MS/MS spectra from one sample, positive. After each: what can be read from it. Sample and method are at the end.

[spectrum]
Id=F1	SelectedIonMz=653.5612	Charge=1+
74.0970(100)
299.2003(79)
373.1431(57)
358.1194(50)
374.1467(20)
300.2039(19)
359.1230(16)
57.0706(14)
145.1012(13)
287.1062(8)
Low-mass fragments fit 145.1012 C11H13+, 74.0970 C4H12N+. No formula scored well. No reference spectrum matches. RT = 10.9 min

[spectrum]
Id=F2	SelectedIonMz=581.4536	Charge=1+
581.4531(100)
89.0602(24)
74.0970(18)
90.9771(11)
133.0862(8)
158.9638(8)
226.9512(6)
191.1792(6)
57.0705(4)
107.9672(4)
Low-mass fragments fit 89.0602 C4H9O2+. Possible markers: 89.0602 (polyethylene glycol unit). No formula scored well. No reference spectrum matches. RT = 13.5 min

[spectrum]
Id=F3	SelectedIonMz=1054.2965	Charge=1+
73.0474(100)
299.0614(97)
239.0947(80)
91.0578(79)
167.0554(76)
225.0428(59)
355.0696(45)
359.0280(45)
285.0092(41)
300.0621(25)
Reads as siloxane background ion. Estimated probability 0.95. RT = 13.5 min

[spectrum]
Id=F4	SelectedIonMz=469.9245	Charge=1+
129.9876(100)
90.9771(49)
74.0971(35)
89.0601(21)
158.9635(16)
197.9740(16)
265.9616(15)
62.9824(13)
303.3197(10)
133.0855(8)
Reads as inorganic or metal-containing ion. Estimated probability 0.80. RT = 11.0 min

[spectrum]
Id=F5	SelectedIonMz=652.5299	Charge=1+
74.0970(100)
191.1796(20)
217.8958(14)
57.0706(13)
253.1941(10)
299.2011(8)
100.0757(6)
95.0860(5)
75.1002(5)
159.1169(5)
Tentative formulas, best first: C42H70NO4+ (score 0.56, explains 61%). Assuming C42H70NO4+: assigned ions: 299.2011 C20H27O2+, 191.1796 C14H23+, 159.1169 C12H15+, 95.0860 C7H11+, 57.0706 C4H9+. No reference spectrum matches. RT = 11.1 min

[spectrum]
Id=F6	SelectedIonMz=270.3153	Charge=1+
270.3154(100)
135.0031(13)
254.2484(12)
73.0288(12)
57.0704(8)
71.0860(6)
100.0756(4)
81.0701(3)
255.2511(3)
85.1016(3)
Low-mass fragments fit 85.1016 C6H13+, 71.0860 C5H11+, 57.0704 C4H9+. No formula scored well. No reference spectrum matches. RT = 11.7 min

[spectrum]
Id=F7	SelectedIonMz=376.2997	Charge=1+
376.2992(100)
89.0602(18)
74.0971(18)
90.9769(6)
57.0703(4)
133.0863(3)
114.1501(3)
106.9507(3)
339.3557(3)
Low-mass fragments fit 89.0602 C4H9O2+, 57.0703 C4H9+. Possible markers: 89.0602 (polyethylene glycol unit). No formula scored well. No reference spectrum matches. RT = 11.2 min

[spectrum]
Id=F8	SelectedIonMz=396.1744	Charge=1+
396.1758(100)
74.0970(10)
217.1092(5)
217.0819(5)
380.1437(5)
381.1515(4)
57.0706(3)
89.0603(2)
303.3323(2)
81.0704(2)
Low-mass fragments fit 89.0603 C4H9O2+, 81.0704 C6H9+, 74.0970 C4H12N+. Possible markers: 89.0603 (polyethylene glycol unit). No formula scored well. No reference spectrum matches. RT = 11.1 min

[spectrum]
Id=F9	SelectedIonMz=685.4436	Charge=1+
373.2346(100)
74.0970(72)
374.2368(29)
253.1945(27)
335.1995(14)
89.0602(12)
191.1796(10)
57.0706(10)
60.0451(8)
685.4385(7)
Low-mass fragments fit 89.0602 C4H9O2+, 74.0970 C4H12N+. No formula scored well. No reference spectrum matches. RT = 11.4 min

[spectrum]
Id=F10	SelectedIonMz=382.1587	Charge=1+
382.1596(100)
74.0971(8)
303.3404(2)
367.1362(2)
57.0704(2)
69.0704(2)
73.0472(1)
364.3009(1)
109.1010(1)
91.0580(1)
Low-mass fragments fit 109.1010 C8H13+, 69.0704 C5H9+. No formula scored well. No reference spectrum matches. RT = 11.0 min

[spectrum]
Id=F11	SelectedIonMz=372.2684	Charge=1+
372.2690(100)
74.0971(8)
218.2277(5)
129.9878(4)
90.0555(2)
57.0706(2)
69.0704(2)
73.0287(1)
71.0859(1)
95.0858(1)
Low-mass fragments fit 95.0858 C7H11+, 90.0555 C3H8NO2+, 73.0287 C3H5O2+, 71.0859 C5H11+, 69.0704 C5H9+. No formula scored well. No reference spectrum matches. RT = 11.1 min

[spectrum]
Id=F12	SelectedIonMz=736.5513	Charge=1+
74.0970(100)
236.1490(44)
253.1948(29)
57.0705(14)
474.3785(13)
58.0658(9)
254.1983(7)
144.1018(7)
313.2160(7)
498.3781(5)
Low-mass fragments fit 144.1018 C7H14NO2+, 74.0970 C4H12N+. No formula scored well. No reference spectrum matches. RT = 11.2 min

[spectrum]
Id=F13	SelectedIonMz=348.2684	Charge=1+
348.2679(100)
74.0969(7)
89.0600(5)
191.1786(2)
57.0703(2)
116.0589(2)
Low-mass fragments fit 89.0600 C4H9O2+, 74.0969 C4H12N+, 57.0703 C4H9+. Possible markers: 89.0600 (polyethylene glycol unit). No formula scored well. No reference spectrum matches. RT = 11.0 min

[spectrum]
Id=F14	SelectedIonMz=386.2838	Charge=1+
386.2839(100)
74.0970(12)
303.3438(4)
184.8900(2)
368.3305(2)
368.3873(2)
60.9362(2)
Low-mass fragments fit 74.0970 C4H12N+. Tentative formulas, best first: C28H36N+ (score 0.21, explains 32%). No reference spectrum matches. RT = 11.1 min

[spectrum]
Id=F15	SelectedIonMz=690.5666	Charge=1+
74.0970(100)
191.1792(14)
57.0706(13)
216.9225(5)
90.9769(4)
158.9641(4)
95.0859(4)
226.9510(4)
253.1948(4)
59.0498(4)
Tentative formulas, best first: C42H76NO6+ (score 0.77, explains 54%). Assuming C42H76NO6+: assigned ions: 253.1948 C19H25+, 191.1792 C14H23+, 95.0859 C7H11+, 57.0706 C4H9+. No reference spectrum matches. RT = 11.3 min

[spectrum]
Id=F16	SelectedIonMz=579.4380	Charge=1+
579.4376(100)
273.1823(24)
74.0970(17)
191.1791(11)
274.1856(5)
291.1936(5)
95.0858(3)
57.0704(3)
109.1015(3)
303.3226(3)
Low-mass fragments fit 109.1015 C8H13+, 95.0858 C7H11+, 74.0970 C4H12N+, 57.0704 C4H9+. No formula scored well. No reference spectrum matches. RT = 11.6 min

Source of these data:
Source given for the study: environmental samples
Instrument: Q Exactive HF
Preparation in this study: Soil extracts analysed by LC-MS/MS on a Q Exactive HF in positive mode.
Method: positive mode LC-MS/MS, Q Exactive HF
Setting: forest
Material: forest soil
Title: Tuebingen Forest Soil Meta-Metabolome
Tags: Soil, Meta-Metabolome
